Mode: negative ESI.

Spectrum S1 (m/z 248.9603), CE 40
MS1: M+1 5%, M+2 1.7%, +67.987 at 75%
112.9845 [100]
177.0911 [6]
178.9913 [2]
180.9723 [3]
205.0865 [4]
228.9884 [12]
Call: Reads as salt cluster ion (C4O4F6Na-). Elutes at 6.5 min.

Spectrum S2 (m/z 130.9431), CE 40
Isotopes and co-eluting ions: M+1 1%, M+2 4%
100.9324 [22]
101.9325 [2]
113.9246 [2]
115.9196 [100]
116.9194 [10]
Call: Likely inorganic or metal-containing ion. Elutes at 6.6 min.

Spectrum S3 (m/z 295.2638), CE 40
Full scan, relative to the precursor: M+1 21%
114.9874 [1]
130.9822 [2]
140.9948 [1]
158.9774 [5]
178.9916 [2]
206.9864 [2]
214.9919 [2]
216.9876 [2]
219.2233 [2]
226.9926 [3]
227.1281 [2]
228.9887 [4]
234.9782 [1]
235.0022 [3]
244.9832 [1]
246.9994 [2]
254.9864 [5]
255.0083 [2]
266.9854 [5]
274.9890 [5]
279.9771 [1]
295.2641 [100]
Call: Likely formula C19H36O2 ([M-H]-, ion C19H35O2-). Elutes at 6.5 min.

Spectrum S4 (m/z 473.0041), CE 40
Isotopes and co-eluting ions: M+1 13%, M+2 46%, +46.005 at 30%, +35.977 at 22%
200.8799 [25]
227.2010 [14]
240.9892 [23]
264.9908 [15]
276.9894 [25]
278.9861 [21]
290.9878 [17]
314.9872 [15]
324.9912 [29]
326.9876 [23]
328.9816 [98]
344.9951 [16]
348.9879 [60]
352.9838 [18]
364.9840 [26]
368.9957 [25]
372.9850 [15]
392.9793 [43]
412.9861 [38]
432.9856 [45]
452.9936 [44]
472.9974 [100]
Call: Likely metal adduct ion. This scan alone may not settle the call. Elutes at 6.6 min.

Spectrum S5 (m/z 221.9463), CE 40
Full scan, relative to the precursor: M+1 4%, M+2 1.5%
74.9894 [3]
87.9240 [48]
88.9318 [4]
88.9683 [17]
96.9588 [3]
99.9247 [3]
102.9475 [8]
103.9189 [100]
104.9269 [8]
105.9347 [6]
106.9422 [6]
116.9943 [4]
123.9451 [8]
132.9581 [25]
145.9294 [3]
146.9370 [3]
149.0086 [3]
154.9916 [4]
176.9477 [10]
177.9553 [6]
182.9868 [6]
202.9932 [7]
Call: Likely inorganic or metal-containing ion. Elutes at 6.6 min.

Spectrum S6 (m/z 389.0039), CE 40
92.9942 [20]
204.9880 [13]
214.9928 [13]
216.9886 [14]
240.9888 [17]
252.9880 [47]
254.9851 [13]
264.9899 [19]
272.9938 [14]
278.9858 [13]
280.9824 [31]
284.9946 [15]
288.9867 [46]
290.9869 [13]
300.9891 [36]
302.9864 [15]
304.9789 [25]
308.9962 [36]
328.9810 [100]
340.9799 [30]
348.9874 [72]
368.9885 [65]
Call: Likely inorganic or metal-containing ion. This scan alone may not settle the call. The spectrum may be mixed. Elutes at 6.6 min.

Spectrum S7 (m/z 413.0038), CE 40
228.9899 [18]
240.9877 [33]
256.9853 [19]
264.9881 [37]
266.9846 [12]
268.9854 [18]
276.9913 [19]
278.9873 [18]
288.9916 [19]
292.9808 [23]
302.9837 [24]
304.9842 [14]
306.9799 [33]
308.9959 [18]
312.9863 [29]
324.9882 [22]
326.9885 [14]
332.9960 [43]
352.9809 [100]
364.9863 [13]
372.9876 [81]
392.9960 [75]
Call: Precursor loses HF to 392.9960, C2H4O2 to 352.9809. The spectrum may be mixed. Elutes at 6.5 min.

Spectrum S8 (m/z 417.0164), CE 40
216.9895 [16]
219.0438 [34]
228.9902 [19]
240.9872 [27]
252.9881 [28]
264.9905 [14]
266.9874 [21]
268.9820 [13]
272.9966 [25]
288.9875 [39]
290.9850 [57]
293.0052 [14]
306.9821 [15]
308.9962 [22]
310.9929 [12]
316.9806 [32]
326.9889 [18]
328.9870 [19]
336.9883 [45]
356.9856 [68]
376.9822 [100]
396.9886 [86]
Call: Formula candidates: C13H13N4O8S2- (score 0.27, explains 100%). The spectrum may be mixed. Elutes at 6.6 min.

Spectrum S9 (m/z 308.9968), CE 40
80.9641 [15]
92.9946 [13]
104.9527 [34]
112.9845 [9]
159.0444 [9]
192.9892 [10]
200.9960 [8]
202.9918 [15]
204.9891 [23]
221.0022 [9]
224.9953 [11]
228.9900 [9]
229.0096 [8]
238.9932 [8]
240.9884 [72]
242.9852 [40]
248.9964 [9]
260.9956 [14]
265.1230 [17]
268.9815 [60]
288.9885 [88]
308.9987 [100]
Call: Ion formula probably C12H3F6O3-. Some main peaks are unassigned, so the spectrum may be mixed. The spectrum may be mixed. Elutes at 6.5 min.

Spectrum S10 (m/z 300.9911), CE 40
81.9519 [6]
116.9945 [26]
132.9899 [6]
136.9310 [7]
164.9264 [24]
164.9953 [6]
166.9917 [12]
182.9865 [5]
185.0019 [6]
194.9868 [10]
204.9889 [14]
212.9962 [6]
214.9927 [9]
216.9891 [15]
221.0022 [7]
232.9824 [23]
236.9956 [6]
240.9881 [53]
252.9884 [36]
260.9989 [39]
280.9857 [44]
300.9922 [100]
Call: Precursor loses HF to 280.9857, CH4S to 252.9884. Formula candidates: C10H6FN2O6S- (score 0.44, explains 84%). The spectrum may be mixed. Elutes at 6.6 min.

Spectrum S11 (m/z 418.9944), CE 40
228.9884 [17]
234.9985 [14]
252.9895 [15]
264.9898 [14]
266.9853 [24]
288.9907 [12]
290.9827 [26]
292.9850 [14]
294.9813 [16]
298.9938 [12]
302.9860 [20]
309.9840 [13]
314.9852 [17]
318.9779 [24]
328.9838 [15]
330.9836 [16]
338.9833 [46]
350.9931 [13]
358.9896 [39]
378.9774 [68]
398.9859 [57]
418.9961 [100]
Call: Likely metal adduct ion. The spectrum may be mixed. Elutes at 6.6 min.

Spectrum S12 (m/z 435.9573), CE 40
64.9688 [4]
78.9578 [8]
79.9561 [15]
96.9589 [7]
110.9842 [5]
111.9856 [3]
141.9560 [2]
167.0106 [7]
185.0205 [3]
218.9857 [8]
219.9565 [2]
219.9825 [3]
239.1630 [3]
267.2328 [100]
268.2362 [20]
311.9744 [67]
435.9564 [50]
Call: Likely inorganic or metal-containing ion. This scan alone may not settle the call. The spectrum may be mixed. Elutes at 6.6 min.

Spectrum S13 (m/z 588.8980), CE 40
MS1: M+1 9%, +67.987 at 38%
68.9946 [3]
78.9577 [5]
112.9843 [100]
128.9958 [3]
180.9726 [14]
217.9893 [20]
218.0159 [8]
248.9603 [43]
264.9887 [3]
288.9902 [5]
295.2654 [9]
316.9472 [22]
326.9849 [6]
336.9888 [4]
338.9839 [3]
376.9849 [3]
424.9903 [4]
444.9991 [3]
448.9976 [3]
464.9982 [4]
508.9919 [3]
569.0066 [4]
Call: Likely inorganic or metal-containing ion. Elutes at 6.6 min.

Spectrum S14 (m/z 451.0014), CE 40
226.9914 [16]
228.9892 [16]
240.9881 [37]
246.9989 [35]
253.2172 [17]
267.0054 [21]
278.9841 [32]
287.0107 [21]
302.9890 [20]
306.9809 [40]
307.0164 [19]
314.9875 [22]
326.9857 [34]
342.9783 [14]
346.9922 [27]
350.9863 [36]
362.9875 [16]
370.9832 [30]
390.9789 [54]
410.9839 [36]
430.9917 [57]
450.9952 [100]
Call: Precursor loses HF to 430.9917, C2H4O2 to 390.9789. The spectrum may be mixed. Elutes at 6.5 min.

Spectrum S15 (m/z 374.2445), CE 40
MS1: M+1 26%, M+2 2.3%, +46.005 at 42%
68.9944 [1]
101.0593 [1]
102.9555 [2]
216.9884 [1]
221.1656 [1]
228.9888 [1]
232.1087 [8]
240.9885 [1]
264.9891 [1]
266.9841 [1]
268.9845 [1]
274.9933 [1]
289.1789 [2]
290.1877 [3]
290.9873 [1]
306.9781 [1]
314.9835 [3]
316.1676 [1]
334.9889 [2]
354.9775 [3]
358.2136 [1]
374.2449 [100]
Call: Tentatively CC(C)(C)C(=O)Nc1cc(NC(=O)C(C)(C)C)cc(NC(=O)C(C)(C)C)c1 or a related isomer (C21H33N3O3, [M-H]-). Class: Benzene and substituted derivatives. Elutes at 6.5 min.
Chance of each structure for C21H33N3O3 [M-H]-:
  CC(C)(C)C(=O)Nc1cc(NC(=O)C(C)(C)C)cc(NC(=O)C(C)(C)C)c1, p=16%
  something else, p=84%
Assigned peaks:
  374.2449 = C21H32N3O3- precursor
  358.2136 = C20H28N3O3-
  316.1676 = C17H22N3O3-
  289.1789 = C18H25O3-
  232.1087 = C12H14N3O2-
  221.1656 = C13H21N2O-

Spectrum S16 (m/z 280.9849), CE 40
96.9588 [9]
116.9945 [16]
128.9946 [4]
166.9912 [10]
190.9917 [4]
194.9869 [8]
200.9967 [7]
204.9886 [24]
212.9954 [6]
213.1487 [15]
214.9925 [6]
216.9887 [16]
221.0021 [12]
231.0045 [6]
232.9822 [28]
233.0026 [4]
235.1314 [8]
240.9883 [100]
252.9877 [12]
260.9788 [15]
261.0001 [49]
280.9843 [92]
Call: Unknown. The spectrum may be mixed. Elutes at 6.6 min.

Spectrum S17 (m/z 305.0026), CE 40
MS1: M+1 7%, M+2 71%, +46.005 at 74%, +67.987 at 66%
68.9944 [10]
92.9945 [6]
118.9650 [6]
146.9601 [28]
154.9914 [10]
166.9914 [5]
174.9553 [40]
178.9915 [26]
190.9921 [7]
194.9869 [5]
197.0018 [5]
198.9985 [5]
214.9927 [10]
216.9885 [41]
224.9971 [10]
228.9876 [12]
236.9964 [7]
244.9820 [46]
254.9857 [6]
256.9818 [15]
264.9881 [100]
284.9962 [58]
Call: Precursor loses HF to 284.9962, C2H4O2 to 244.9820. Elutes at 6.5 min.

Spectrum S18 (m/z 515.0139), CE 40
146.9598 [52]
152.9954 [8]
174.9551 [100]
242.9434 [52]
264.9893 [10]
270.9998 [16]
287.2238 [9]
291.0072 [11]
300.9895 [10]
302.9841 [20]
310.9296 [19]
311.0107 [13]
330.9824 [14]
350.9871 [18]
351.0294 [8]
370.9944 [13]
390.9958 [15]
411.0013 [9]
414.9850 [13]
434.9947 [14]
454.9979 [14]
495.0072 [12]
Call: Likely inorganic or metal-containing ion. This scan alone may not settle the call. The spectrum may be mixed. Elutes at 6.6 min.

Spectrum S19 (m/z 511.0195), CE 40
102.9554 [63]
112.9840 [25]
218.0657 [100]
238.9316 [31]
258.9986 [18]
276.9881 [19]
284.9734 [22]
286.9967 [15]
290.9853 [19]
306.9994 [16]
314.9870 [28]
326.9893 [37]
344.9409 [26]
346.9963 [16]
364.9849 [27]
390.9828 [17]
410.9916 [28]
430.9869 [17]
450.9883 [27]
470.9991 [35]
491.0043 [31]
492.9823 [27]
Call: Likely inorganic or metal-containing ion. This scan alone may not settle the call. The spectrum may be mixed. Elutes at 6.6 min.

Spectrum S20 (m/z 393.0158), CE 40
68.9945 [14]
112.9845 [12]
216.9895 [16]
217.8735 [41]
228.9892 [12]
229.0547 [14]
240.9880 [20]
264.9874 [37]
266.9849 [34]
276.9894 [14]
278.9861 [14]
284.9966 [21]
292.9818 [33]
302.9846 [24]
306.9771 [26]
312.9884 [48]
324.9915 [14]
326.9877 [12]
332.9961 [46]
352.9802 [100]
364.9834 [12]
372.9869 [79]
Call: Precursor loses C2H4O2 to 332.9961. The spectrum may be mixed. Elutes at 6.6 min.

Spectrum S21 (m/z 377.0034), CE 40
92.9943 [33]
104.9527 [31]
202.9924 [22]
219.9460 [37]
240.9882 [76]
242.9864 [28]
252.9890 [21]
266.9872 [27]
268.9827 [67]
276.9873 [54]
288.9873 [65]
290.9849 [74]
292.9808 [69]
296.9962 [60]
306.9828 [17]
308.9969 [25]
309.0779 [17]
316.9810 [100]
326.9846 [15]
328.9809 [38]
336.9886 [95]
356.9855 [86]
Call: Likely metal adduct ion. The spectrum may be mixed. Elutes at 6.6 min.

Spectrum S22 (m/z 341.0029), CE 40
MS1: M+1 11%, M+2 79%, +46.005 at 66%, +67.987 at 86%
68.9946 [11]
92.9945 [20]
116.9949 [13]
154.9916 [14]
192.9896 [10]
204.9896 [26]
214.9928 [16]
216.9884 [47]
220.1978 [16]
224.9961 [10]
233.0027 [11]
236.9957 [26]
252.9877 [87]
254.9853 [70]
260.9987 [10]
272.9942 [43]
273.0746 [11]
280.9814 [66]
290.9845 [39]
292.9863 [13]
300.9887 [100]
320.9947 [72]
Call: Precursor loses HF to 320.9947, C2H4O2 to 280.9814. Elutes at 6.6 min.

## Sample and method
Organism: Edwardsiella tarda
MS platform: Agilent 6470A
This injection: medium: M9 minimal medium; treatment: control (no arginine); strain: ATCC 15947; time: 5 h; material: Bacterial cells; chromatography: Normal phase; Agilent ZORBAX Eclipse Plus C18 (100 x 2.1 mm, 3.5 µm)
Dataset: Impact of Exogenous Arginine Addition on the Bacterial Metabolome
